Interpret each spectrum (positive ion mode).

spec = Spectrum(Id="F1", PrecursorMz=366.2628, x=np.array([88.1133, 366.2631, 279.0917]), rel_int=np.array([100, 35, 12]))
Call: Ion formula probably C21H36NO4+. (p = 0.55). It comes off at 64 s.
Peak assignments: 88.1133 C5H14N+ | 366.2631 C21H36NO4+ precursor
Ranked candidates for C21H32O4 [M+NH4]+: 0.11 CC(=O)C1(O)CCC2C3CCC4CC(O)CCC4(C)C3C(=O)CC21C | 0.89 other

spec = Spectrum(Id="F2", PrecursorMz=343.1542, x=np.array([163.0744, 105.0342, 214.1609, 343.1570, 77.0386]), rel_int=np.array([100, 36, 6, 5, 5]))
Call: Ion formula probably C20H23O5+. This scan alone may not settle the call. It comes off at 56 s.

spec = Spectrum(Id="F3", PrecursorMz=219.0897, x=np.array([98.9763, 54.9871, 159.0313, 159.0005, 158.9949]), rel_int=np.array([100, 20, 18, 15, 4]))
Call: Reads as metal adduct ion. (p = 0.71). It comes off at 58 s.

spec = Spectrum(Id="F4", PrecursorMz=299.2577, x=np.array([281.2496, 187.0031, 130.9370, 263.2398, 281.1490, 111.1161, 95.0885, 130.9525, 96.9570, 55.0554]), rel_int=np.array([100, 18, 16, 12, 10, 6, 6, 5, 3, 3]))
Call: Ion C18H35O3+, likely [M+H]+ of C18H34O3; structure open. This scan alone may not settle the call. (p = 0.73). It comes off at 59 s.
Peak assignments: 111.1161 C8H15+ | 281.2496 C18H33O2+ (H2O lost)
Ranked candidates for C18H34O3 [M+H]+: 0.05 12-Oxooctadecanoic acid, CCCCCCC(=O)CCCCCCCCCCC(=O)O | 0.04 4-Oxooctadecanoic acid, CCCCCCCCCCCCCCC(=O)CCC(=O)O | 0.03 10-Oxooctadecanoic acid, CCCCCCCCC(=O)CCCCCCCCC(=O)O | 0.88 other

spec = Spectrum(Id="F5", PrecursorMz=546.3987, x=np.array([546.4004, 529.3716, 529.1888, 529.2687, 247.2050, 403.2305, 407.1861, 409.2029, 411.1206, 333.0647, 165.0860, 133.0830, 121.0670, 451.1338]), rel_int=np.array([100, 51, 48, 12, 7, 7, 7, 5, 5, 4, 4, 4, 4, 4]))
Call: Ion C29H56NO8+, likely [M+NH4]+ of C29H52O8; structure open. It comes off at 80 s.

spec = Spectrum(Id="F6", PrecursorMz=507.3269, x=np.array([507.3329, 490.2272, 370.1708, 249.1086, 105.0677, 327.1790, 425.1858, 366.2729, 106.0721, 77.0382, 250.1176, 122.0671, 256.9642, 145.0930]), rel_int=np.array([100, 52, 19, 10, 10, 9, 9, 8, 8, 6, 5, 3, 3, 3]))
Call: Ion formula probably C27H48NaO7+. Another ion of the same compound would help confirm this. It comes off at 85 s.

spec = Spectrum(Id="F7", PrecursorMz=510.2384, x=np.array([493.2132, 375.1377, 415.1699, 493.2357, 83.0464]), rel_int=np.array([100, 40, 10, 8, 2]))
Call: Losses from the precursor: NH3 to 493.2132. Candidate ion formulas, none certain: C31H32N3O4+ 0.46. It comes off at 75 s.

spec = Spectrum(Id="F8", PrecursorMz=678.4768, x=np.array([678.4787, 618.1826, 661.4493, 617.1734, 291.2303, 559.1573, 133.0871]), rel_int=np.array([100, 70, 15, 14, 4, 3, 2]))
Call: Ion formula probably C35H68NO11+. It comes off at 72 s.

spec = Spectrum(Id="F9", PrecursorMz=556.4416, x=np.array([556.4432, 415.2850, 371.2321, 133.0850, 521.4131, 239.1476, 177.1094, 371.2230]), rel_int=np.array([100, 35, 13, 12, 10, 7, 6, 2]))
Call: The ion is C28H62NO9+. This scan alone may not settle the call. It comes off at 87 s.

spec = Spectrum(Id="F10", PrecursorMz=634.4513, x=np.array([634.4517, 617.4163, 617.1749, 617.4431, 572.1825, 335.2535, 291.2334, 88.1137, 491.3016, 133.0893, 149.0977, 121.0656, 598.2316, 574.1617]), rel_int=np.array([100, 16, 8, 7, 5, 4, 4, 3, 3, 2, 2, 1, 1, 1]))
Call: The ion is C33H64NO10+. This scan alone may not settle the call. It comes off at 86 s.

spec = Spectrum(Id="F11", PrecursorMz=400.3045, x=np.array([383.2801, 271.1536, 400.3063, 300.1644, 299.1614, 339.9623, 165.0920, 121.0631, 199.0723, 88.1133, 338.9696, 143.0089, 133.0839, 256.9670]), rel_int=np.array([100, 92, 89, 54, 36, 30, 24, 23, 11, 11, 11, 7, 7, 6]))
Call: Tentatively Triton X-45(n=4), CC(C)(C)CC(C)(C)c1ccc(OCCOCCOCCOCCO)cc1 (C22H38O5, [M+NH4]+). (p = 0.60). It comes off at 71 s.
Peak assignments: 165.0920 C10H13O2+ | 271.1536 C14H23O5+ | 383.2801 C22H39O5+ (NH3 lost) | 400.3063 C22H42NO5+ precursor
Ranked candidates for C22H38O5 [M+NH4]+: 0.60 Triton X-45(n=4), CC(C)(C)CC(C)(C)c1ccc(OCCOCCOCCOCCO)cc1 | 0.40 other

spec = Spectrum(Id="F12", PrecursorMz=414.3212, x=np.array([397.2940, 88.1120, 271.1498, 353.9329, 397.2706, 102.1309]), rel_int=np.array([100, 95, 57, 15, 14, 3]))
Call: The ion is C23H44NO5+. This scan alone may not settle the call. (p = 0.97). It comes off at 90 s.
Peak assignments: 397.2940 C23H41O5+ (NH3 lost)

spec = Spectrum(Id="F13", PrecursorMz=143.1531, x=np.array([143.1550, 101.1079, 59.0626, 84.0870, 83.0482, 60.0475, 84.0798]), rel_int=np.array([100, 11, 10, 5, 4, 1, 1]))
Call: Ion C8H19N2+, likely [M+H]+ of C8H18N2; structure open. It comes off at 61 s.

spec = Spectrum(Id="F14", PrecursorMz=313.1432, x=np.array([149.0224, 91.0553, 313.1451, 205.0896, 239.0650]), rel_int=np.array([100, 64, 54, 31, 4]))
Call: [M+H]+ of C19H20O4; probably Benzyl butyl phthalate, CCCCOC(=O)c1ccccc1C(=O)OCc1ccccc1 or a near isomer. Class: Benzene and substituted derivatives. (p = 0.81). It comes off at 64 s.
Peak assignments: 91.0553 C7H7+ | 149.0224 C8H5O3+ | 313.1451 C19H21O4+ precursor
Ranked candidates for C19H20O4 [M+H]+: 0.45 Benzyl butyl phthalate, CCCCOC(=O)c1ccccc1C(=O)OCc1ccccc1 | 0.55 other

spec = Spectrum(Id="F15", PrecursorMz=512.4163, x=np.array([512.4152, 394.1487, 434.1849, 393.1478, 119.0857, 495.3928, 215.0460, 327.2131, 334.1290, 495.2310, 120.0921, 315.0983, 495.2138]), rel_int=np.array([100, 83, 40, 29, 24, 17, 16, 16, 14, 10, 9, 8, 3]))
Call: Ion formula probably C26H58NO8+. This scan alone may not settle the call. It comes off at 60 s.

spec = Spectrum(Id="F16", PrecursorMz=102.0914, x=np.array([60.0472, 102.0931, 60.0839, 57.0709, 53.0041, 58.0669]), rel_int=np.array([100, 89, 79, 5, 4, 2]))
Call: Ion formula probably C5H12NO+. It comes off at 89 s.

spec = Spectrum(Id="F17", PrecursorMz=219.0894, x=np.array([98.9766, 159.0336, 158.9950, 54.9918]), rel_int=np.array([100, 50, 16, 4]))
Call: Reads as metal adduct ion. (p = 0.71). It comes off at 79 s.

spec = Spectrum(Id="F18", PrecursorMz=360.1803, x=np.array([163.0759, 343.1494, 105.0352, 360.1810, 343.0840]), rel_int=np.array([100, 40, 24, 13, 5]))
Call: [M+NH4]+ of C20H22O5; a weak lead is Di(propylene glycol) dibenzoate, CC(COCC(C)OC(=O)c1ccccc1)OC(=O)c1ccccc1 or something close to it. (p = 0.58). It comes off at 59 s.
Peak assignments: 163.0759 C10H11O2+ | 360.1810 C20H26NO5+ precursor
Ranked candidates for C20H22O5 [M+NH4]+: 0.40 Di(propylene glycol) dibenzoate, CC(COCC(C)OC(=O)c1ccccc1)OC(=O)c1ccccc1 | 0.08 3-(3-benzoyloxypropoxy)propyl benzoate, O=C(OCCCOCCCOC(=O)c1ccccc1)c1ccccc1 | 0.04 2-(2-benzoyloxypropoxy)propyl benzoate, CC(COC(=O)c1ccccc1)OCC(C)OC(=O)c1ccccc1 | 0.03 2-(1-benzoyloxypropan-2-yloxy)propyl benzoate, CC(COC(=O)c1ccccc1)OC(C)COC(=O)c1ccccc1 | 0.45 other

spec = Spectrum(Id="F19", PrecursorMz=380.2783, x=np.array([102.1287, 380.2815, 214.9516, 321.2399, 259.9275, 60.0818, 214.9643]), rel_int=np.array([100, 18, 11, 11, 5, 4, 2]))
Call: Ion formula probably C22H38NO4+. (p = 0.69). It comes off at 67 s.
Peak assignments: 102.1287 C6H16N+ | 380.2815 C22H38NO4+ precursor
Ranked candidates: 0.11 CCC(C)(C)C(O)(C(=O)OCC[N+](CC)(CC)CC)c1ccc(OC)cc1 as [M]+ | 0.03 CCCCCCNC(=O)OOC(C)Oc1ccc(C(C(C)C)C(C)C)cc1 as [M+H]+ | 0.86 other

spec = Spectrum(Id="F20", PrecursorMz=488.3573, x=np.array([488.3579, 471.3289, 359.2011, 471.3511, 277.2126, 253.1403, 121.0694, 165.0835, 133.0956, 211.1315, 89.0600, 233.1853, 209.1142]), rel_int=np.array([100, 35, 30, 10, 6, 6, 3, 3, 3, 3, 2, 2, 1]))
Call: Ion formula probably C26H50NO7+. This spectrum alone may not be enough to confirm it. It comes off at 68 s.

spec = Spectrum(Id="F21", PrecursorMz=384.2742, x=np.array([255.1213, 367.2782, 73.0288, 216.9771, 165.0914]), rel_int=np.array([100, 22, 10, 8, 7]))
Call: By mass alone: 73.0288 C3H5O2+. Candidate ion formulas, none certain: C21H38NO5+ 0.41. It comes off at 57 s.

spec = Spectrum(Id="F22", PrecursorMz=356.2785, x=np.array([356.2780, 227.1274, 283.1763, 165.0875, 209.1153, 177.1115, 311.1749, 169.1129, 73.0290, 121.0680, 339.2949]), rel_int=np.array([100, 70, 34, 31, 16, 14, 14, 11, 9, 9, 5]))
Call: [M+NH4]+ of C20H34O4; a weak lead is CC(C)(C)CC(C)(C)c1ccc(OCCOCCOCCO)cc1 or something close to it. It comes off at 80 s.

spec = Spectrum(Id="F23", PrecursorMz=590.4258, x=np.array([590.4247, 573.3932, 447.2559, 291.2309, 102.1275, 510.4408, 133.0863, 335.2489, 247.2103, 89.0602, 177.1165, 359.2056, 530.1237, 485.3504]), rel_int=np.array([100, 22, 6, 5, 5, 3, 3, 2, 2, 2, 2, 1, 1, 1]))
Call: Ion formula probably C31H60NO9+. This scan alone may not settle the call. It comes off at 88 s.

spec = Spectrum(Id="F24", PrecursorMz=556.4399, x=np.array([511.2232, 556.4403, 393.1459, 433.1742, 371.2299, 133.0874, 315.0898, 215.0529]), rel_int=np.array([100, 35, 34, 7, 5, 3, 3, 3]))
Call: Ion formula probably C28H62NO9+. This scan alone may not settle the call. Some main peaks are unassigned, so the spectrum may be mixed. It comes off at 62 s.

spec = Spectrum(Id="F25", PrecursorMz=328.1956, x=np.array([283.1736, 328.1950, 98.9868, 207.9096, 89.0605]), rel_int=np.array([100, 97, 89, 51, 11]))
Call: Ion formula probably C13H30NO8+. This scan alone may not settle the call. It comes off at 74 s.

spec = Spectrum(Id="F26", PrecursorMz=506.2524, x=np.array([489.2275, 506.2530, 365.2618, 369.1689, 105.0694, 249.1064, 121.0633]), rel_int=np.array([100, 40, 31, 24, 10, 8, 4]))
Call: Ion formula probably C30H36NO6+. (p = 0.57). It comes off at 85 s.
Peak assignments: 105.0694 C8H9+ | 369.1689 C22H25O5+ | 489.2275 C30H33O6+ (NH3 lost) | 506.2530 C30H36NO6+ precursor

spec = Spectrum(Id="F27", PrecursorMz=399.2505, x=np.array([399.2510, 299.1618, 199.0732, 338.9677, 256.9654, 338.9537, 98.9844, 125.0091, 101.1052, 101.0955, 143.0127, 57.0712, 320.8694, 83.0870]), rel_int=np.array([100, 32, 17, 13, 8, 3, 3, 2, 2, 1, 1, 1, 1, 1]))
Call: Tentatively Tri(butoxyethyl)phosphate, CCCCOCCOP(=O)(OCCOCCCC)OCCOCCCC (C18H39O7P, [M+H]+). (p = 0.56). It comes off at 67 s.
Peak assignments: 98.9844 H4O4P+ | 101.0955 C6H13O+ | 199.0732 C6H16O5P+ | 299.1618 C12H28O6P+ | 399.2510 C18H40O7P+ precursor
Ranked candidates for C18H39O7P [M+H]+: 0.56 Tri(butoxyethyl)phosphate, CCCCOCCOP(=O)(OCCOCCCC)OCCOCCCC | 0.44 other

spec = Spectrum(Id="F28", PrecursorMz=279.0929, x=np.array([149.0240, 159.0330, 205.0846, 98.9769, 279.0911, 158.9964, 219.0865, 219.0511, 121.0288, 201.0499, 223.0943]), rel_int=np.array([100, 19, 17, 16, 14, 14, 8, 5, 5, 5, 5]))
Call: Ion formula probably C18H16OP+. This spectrum alone may not be enough to confirm it. Some main peaks are unassigned, so the spectrum may be mixed. It comes off at 61 s.

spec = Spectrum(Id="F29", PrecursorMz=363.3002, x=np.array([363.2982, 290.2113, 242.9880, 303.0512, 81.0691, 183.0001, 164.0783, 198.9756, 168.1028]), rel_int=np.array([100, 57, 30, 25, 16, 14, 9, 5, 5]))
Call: The ion is C22H39N2O2+. This scan alone may not settle the call. It comes off at 56 s.

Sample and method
Run type: pooled QC
Method: QTOF positive mode
Dataset: Metabolomics Workbench ST000777 - GNPS - Metabolic Adaptations to Chronic and Acute Exercise in Overweight Adults (ATX-Study) preliminary data
